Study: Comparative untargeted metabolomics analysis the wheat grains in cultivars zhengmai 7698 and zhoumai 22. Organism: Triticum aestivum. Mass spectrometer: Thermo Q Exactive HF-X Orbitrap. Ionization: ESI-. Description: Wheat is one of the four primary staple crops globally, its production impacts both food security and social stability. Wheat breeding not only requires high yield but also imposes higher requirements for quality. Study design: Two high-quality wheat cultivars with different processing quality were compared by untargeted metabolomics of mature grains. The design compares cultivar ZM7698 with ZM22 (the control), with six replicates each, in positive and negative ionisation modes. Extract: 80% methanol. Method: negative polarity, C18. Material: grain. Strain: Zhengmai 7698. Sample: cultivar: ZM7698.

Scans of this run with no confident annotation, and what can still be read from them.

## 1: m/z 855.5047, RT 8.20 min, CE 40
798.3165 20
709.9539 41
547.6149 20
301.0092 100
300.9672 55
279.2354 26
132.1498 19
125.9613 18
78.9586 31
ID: Ion formula probably C43H77NaO13P-. This ion alone may not settle the call. The spectrum may be mixed.

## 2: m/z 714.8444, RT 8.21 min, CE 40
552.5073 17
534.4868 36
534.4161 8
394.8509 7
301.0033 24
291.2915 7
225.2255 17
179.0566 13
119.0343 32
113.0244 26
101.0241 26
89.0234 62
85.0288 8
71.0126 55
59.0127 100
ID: No confident formula. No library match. The spectrum may be mixed.

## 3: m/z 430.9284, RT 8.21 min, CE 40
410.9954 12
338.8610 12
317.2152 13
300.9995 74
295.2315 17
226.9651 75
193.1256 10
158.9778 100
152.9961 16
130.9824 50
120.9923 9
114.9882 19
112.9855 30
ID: Likely inorganic or metal-containing ion. A better scan would help confirm this. The spectrum may be mixed.

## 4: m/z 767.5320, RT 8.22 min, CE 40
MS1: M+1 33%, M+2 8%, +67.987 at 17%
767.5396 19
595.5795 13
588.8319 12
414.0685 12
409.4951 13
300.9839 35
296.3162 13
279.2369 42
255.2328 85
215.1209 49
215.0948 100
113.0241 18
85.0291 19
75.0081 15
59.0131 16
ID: No confident formula. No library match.

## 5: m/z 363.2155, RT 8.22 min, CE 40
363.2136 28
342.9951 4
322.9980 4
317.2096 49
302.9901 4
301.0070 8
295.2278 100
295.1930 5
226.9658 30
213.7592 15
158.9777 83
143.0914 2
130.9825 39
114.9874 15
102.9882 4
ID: Composition C19H32NaO5-; not identified further. This ion alone may not settle the call. The spectrum may be mixed.

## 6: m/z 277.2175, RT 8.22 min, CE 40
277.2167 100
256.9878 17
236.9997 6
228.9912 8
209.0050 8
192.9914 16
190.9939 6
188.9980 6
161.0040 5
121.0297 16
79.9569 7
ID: Ion formula probably C18H29O2-. A better scan would help confirm this. The spectrum may be mixed.

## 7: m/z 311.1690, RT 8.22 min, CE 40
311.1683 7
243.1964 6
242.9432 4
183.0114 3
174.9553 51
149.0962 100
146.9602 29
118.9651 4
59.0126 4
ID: Ion formula probably C17H27O3S-. This spectrum alone may not be enough to confirm it. The spectrum may be mixed.
Possible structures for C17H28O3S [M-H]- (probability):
  0.08 4-undecan-3-ylbenzenesulfonic acid, CCCCCCCCC(CC)c1ccc(S(=O)(=O)O)cc1
  0.04 CCCCCCCCC(C)(C)c1ccc(S(=O)(=O)O)cc1 (in silico)
  0.88 other
Annotated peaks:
  311.1683 C17H27O3S- precursor
  149.0962 C10H13O-
  59.0126 C2H3O2-

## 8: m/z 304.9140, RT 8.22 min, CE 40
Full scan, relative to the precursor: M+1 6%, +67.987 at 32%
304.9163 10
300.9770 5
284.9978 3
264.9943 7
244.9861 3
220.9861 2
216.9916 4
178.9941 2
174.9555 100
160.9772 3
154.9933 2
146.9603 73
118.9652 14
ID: Likely inorganic or metal-containing ion.

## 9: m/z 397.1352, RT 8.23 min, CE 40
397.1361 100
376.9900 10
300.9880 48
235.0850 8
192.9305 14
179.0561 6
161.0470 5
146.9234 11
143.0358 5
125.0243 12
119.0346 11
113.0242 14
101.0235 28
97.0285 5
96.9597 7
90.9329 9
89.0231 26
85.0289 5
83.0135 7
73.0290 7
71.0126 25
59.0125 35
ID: No confident formula. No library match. The spectrum may be mixed.

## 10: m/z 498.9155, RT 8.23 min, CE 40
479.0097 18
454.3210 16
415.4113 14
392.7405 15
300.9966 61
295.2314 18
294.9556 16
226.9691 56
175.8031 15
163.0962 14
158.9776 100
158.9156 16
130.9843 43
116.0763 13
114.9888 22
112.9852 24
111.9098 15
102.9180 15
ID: Likely inorganic or metal-containing ion. A better scan would help confirm this. The spectrum may be mixed.

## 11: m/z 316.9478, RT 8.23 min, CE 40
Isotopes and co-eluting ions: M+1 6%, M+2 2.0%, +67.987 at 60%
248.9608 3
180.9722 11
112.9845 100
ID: Likely salt cluster ion: C5HO6F6Na2-.

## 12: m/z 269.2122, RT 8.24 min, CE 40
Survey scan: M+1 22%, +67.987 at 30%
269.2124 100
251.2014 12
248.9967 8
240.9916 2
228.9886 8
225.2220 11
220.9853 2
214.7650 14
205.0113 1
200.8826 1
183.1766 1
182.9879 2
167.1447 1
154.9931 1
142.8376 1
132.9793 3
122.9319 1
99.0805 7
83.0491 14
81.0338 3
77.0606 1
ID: No confident formula. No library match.

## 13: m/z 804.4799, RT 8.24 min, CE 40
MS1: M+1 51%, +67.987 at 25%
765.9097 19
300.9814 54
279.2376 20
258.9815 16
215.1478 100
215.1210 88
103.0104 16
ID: Ion formula probably C42H72NNaO10P-. This ion alone may not settle the call.

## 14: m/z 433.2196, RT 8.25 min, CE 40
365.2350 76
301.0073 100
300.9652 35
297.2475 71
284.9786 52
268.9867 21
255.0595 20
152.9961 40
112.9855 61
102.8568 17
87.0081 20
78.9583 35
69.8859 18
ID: Ion formula probably C22H32F3O5-. This ion alone may not settle the call. Some main peaks are unassigned, so the spectrum may be mixed. The spectrum may be mixed.

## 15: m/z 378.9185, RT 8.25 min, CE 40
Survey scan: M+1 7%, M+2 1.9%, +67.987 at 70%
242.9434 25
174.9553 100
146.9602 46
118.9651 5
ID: Likely inorganic or metal-containing ion.

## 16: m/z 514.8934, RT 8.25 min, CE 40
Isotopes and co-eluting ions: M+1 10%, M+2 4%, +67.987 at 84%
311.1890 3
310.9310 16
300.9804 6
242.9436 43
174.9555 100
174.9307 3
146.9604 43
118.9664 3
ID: Likely inorganic or metal-containing ion. A better scan would help confirm this.

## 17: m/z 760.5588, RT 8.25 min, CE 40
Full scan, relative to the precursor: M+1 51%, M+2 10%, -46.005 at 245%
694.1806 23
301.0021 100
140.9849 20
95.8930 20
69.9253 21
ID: Ion formula probably C41H78NO11-. A better scan would help confirm this.

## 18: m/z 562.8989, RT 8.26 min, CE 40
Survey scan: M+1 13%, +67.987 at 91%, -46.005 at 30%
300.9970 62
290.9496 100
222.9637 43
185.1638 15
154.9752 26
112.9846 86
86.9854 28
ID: Likely inorganic or metal-containing ion.

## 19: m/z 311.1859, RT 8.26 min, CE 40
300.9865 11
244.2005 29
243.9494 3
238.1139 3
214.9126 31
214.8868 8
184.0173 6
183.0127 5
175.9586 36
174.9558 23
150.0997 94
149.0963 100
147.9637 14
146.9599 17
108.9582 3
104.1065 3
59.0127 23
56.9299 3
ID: No confident formula. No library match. The spectrum may be mixed.

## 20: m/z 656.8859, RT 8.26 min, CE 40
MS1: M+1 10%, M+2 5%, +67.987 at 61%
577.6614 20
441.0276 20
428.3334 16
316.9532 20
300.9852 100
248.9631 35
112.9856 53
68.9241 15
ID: Likely inorganic or metal-containing ion.

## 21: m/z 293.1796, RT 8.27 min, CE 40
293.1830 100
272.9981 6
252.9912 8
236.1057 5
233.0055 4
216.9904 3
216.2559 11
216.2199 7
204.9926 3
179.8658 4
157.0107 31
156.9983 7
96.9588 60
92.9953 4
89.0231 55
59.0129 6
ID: Formula candidates: C14H29O4S- (score 0.46, explains 47%). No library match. The spectrum may be mixed.

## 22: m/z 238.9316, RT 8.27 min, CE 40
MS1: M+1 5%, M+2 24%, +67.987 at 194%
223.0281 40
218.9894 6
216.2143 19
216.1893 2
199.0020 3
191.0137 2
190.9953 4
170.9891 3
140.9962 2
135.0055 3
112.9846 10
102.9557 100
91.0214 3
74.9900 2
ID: Likely salt cluster ion: C3H3O6ClNa3-.
